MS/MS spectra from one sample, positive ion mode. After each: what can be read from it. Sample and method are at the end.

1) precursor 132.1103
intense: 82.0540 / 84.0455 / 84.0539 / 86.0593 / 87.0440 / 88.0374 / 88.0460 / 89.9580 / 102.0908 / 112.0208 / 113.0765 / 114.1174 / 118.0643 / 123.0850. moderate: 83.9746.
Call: Unknown. Elutes at 0.9 min.

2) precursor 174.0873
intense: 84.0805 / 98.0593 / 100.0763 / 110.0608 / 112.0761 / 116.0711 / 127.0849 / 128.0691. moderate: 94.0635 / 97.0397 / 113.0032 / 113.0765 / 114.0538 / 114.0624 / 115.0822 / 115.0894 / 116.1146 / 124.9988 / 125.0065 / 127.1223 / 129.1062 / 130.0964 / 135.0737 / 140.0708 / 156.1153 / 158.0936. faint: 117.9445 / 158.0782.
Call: Mass differences fit CO2 to 130.0964. Small ions: 116.0711 C5H10NO2+, 84.0805 C5H10N+. Ranked ion formulas (unconfirmed): C6H12N3O3+, score 0.15. Elutes at 0.9 min.

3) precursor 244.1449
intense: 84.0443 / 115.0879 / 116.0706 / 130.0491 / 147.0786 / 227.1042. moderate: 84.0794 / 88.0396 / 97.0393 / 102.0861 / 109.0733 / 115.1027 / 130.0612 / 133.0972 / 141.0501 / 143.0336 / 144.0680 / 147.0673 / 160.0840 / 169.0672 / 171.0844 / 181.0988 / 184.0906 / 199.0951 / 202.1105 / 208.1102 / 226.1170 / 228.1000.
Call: Small ions: 115.0879 C5H11N2O+, 84.0794 C5H10N+. Ranked ion formulas (unconfirmed): C14H18N3O+, score 0.11. Elutes at 0.9 min.

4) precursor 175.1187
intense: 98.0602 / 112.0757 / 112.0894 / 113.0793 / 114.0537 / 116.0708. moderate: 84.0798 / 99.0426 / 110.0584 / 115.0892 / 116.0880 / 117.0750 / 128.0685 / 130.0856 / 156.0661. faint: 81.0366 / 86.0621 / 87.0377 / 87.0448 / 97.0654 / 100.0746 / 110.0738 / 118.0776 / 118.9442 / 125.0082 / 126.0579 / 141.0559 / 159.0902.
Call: Small ions: 116.0708 C5H10NO2+, 84.0798 C5H10N+. Elutes at 0.9 min.

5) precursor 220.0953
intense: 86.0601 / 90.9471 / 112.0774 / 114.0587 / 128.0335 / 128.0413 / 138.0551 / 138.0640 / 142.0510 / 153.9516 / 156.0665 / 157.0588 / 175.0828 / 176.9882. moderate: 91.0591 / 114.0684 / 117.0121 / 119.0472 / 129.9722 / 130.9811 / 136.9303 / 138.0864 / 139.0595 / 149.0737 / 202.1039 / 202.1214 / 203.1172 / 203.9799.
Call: Small ions: 112.0774 C6H10NO+, 86.0601 C4H8NO+. Elutes at 0.9 min.

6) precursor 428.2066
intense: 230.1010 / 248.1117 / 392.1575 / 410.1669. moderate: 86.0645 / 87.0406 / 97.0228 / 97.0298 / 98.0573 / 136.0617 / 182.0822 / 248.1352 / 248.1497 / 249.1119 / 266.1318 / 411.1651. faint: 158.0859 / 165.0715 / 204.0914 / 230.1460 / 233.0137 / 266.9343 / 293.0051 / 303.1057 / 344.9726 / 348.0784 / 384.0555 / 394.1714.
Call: Ranked ion formulas (unconfirmed): C17H35NO9P+, score 0.25. Elutes at 1.0 min.

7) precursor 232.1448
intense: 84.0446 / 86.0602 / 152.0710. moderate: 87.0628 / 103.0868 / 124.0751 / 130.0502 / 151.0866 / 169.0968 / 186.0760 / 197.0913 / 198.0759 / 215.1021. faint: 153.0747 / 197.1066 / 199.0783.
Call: Small ions: 103.0868 C4H11N2O+, 86.0602 C4H8NO+. Elutes at 1.0 min.

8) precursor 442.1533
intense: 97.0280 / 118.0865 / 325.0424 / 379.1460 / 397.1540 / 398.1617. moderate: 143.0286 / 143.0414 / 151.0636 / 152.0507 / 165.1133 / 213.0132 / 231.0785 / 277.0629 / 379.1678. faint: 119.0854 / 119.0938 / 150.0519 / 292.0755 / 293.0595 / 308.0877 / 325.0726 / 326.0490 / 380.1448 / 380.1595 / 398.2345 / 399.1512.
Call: Mass differences fit CO2 to 398.1617. Small ions: 118.0865 C5H12NO2+. Elutes at 1.1 min.
